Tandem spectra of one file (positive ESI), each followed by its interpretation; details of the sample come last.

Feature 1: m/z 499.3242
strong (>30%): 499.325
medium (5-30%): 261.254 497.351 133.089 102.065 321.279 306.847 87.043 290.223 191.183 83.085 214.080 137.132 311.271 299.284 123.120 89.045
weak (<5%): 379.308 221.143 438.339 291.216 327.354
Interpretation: Small ions: 137.132 C10H17+, 87.043 C4H7O2+, 83.085 C6H11+. It comes off at 7.4 min.

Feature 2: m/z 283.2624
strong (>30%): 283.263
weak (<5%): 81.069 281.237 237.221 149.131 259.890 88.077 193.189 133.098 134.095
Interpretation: Tentatively the lipid FA 16:1 ethyl ester (C18H34O2, [M+H]+). It comes off at 7.5 min.

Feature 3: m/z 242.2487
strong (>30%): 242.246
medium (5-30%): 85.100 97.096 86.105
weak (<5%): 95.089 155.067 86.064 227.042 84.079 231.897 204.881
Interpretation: Ion formula C15H32NO+; adduct and structure open. A better scan would help confirm this. It comes off at 7.6 min.

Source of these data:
Source: Homo sapiens
Acquired on: maXis impact HD
Method: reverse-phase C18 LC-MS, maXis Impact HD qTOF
Material: stool (fecal swab)
Extract: 90% ethanol-water
Title: American Gut Phase 1 - Metabolomics
